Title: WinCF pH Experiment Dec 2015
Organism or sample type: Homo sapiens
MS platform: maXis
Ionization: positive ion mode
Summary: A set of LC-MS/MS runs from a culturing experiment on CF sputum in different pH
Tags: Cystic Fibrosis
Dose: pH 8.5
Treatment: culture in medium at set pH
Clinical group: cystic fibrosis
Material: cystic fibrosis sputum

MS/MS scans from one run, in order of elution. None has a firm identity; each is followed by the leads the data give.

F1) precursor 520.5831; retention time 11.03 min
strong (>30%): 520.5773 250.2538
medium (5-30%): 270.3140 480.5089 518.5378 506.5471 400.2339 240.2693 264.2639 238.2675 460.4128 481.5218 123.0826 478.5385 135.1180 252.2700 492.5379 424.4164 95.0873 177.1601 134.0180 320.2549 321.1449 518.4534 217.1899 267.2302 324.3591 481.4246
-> Neutral losses: C3H6 to 478.5385.

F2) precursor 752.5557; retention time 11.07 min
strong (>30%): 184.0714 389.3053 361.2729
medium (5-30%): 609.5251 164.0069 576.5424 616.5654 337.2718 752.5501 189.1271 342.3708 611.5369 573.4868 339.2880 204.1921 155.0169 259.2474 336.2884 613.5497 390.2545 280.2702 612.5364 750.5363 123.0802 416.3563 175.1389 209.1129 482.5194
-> Ion formula probably C43H79NO7P+. Estimated probability 0.58.
Peak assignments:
- 123.0802 C8H11O+
- 184.0714 C5H15NO4P+
- 189.1271 C13H17O+
- 336.2884 C21H38NO2+
- 337.2718 C21H37O3+
- 339.2880 C21H39O3+
- 342.3708 C22H48NO+
- 361.2729 C23H37O3+
- 389.3053 C25H41O3+
- 573.4868 C37H65O4+
- 609.5251 C41H69O3+
- 611.5369 C41H71O3+
- 613.5497 C41H73O3+
- 616.5654 C40H74NO3+
- 752.5501 precursor

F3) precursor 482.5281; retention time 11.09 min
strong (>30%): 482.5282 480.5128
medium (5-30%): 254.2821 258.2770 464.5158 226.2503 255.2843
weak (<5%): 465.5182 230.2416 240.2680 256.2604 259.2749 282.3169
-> Likely formula C32H67NO ([M+H]+, ion C32H68NO+).

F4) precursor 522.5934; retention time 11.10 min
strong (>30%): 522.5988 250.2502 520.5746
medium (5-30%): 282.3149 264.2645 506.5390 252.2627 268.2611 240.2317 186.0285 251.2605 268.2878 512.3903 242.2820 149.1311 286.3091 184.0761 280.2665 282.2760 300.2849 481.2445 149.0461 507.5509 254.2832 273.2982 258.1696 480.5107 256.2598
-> Ion formula probably C36H76N+. Much of the strong signal is not assigned to this ion.

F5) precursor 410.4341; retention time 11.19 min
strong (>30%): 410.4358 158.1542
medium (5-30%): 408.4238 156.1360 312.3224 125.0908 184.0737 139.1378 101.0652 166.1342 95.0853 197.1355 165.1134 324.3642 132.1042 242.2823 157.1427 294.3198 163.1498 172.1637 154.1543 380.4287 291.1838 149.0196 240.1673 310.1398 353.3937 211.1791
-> By mass alone: 158.1542 C9H20NO+, 95.0853 C7H11+.

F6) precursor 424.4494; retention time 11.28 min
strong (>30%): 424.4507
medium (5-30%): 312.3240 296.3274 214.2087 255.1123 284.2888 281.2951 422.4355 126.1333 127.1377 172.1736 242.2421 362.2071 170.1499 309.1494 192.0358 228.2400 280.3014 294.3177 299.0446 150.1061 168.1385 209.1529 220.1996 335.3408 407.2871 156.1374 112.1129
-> Ion formula probably C28H58NO+.

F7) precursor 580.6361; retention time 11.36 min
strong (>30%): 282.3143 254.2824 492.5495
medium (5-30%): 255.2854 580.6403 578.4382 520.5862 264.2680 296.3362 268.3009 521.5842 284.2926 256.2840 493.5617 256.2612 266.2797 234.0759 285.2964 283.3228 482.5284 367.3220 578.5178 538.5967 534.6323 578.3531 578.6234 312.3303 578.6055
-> Ion formula probably C39H82NO+.

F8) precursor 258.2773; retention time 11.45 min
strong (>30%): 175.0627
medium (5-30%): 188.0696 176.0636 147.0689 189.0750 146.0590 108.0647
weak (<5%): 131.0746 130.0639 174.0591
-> Ion formula probably C16H36NO+. This scan alone may not settle the call. Much of the strong signal is not assigned to this ion.

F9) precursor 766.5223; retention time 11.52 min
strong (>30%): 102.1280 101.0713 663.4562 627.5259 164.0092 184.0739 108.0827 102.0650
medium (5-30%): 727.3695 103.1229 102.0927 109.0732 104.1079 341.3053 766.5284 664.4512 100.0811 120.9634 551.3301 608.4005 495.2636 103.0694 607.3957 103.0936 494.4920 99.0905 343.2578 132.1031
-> By mass alone: 103.1229 C5H15N2+, 102.1280 C6H16N+, 102.0650 C3H8N3O+, 101.0713 C4H9N2O+, 99.0905 C5H11N2+.

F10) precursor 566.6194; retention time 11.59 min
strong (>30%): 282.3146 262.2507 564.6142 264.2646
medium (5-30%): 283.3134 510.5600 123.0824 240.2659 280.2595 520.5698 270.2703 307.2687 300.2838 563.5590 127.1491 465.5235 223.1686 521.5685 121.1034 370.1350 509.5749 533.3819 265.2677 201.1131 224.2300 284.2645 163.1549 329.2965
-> Ion formula probably C38H80NO+. This scan alone may not settle the call. Much of the strong signal is not assigned to this ion.

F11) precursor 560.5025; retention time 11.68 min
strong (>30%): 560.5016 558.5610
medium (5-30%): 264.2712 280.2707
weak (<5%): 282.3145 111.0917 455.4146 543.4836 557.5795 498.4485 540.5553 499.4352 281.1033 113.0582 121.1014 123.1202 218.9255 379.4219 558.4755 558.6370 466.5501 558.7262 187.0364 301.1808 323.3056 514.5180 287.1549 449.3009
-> By mass alone: 121.1014 C9H13+, 111.0917 C6H11N2+.

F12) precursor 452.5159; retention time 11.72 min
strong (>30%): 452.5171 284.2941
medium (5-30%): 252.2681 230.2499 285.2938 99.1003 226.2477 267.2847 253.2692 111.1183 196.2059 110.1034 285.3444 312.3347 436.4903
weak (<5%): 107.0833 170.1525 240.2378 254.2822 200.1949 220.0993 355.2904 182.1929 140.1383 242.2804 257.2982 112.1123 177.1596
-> By mass alone: 112.1123 C7H14N+.

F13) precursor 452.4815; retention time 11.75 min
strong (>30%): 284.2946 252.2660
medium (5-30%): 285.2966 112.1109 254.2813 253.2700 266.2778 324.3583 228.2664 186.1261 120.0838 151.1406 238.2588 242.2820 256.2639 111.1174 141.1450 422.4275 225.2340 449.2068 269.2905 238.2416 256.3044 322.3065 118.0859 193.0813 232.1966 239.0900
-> Candidate ion formulas, none certain: C30H62NO+ (47% of fragment height). Top candidate: [M+H]+ of C30H61NO. Assuming C30H62NO+: fragments: 284.2946 C18H38NO+, 256.2639 C16H34NO+, 252.2660 C17H34N+, 242.2820 C16H36N+, 228.2664 C15H34N+, 112.1109 C7H14N+, 111.1174 C8H15+.

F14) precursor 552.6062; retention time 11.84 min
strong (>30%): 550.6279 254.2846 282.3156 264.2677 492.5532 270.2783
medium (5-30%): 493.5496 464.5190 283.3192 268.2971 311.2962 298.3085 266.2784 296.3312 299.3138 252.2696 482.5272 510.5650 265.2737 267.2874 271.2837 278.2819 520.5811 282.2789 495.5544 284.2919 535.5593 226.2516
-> Ion formula probably C37H78NO+. This scan alone may not settle the call.

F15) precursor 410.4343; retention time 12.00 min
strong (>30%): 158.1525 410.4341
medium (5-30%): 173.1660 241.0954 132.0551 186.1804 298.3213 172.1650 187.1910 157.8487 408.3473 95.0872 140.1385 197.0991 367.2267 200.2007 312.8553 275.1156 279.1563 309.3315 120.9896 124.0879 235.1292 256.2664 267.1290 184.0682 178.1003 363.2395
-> Ion formula probably C27H56NO+. This scan alone may not settle the call. Estimated probability 0.77.
Peak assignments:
- 158.1525 C9H20NO+
- 200.2007 C12H26NO+
- 410.4341 precursor

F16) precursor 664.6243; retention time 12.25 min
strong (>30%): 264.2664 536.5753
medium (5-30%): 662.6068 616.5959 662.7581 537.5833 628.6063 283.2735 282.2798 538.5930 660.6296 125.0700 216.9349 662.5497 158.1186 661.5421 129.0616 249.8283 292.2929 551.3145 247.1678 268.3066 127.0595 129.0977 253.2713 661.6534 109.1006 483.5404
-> Ion formula probably C42H82NO4+. This scan alone may not settle the call.

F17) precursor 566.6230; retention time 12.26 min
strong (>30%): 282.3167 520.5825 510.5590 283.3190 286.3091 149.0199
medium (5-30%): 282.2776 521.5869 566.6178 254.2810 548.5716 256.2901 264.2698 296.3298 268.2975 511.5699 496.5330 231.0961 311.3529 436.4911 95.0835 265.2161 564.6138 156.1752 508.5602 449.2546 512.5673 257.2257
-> Neutral losses: C2H6O to 520.5825, C4H8 to 510.5590. By mass alone: 156.1752 C10H22N+.

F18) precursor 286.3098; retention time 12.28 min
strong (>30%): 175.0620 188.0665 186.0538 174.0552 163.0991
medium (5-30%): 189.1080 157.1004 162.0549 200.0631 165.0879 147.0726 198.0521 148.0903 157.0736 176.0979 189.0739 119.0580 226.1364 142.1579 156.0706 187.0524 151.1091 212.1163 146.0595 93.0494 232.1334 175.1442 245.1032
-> By mass alone: 142.1579 C9H20N+.

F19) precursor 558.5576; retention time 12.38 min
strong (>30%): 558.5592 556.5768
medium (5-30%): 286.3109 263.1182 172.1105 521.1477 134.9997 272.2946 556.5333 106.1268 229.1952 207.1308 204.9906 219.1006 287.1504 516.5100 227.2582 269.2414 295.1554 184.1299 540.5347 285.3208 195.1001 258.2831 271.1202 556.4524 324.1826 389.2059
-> Neutral losses: C3H6 to 516.5100.
